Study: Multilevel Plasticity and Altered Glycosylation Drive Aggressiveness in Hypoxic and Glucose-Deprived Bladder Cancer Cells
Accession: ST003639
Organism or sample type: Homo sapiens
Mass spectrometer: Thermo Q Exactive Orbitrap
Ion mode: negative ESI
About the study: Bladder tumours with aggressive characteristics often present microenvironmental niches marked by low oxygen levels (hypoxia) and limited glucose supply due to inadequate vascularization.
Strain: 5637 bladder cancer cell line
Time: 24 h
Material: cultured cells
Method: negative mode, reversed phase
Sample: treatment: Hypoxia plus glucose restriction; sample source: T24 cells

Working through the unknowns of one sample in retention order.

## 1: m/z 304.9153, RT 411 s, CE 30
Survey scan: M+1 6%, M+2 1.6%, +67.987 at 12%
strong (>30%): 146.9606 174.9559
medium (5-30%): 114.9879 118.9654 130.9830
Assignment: Likely inorganic or metal-containing ion.

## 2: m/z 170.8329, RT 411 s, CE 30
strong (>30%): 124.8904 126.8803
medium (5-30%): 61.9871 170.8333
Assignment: Likely inorganic or metal-containing ion. The spectrum may be mixed.

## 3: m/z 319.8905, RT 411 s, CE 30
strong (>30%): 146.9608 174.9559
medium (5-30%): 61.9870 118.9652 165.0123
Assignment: Likely inorganic or metal-containing ion.

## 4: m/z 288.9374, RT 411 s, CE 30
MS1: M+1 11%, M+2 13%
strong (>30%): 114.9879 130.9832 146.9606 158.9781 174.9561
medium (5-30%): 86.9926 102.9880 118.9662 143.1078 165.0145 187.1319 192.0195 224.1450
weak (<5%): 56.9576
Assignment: Likely inorganic or metal-containing ion.

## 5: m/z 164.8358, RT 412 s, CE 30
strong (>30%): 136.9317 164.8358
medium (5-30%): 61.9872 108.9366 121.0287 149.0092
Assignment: Likely inorganic or metal-containing ion. The spectrum may be mixed.

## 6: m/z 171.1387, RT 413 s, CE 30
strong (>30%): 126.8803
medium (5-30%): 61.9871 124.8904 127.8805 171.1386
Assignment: Ion C10H19O2-, likely [M-H]- of C10H20O2; structure open. Some main peaks are unassigned, so the spectrum may be mixed. The spectrum may be mixed.

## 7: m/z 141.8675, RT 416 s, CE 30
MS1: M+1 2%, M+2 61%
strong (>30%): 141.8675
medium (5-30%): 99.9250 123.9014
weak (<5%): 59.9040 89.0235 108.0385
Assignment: Likely inorganic or metal-containing ion.

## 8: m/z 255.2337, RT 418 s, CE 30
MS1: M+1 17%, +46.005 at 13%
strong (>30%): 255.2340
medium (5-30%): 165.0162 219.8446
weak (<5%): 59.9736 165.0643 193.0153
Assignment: Best ion formula, uncertain: C16H31O2-. A better scan would help confirm this.

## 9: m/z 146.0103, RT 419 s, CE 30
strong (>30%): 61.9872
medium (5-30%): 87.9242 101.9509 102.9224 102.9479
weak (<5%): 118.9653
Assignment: Likely inorganic or metal-containing ion. The spectrum may be mixed.

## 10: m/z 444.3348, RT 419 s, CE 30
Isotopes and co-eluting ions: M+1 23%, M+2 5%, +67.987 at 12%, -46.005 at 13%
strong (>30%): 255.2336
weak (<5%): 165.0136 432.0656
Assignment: Composition C24H46NO6-; not identified further. A better scan would help confirm this.

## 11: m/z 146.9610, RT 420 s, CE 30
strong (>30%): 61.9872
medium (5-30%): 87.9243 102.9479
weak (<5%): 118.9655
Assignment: Likely inorganic or metal-containing ion. The spectrum may be mixed.

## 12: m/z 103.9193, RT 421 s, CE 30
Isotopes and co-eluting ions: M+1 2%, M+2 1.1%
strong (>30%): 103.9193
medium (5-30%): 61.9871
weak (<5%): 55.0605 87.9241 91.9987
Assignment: Likely inorganic or metal-containing ion. A better scan would help confirm this.

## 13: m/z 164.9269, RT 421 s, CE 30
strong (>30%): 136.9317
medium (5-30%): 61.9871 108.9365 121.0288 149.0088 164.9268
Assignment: Likely inorganic or metal-containing ion. The spectrum may be mixed.

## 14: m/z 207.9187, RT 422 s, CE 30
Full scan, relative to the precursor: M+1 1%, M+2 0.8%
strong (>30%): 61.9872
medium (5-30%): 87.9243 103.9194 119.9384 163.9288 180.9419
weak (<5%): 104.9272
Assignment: Likely inorganic or metal-containing ion.

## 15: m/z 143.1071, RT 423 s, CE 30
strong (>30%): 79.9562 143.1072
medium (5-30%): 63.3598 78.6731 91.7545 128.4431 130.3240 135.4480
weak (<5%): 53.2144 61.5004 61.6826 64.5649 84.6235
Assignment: Likely inorganic or metal-containing ion. A better scan would help confirm this. The spectrum may be mixed.
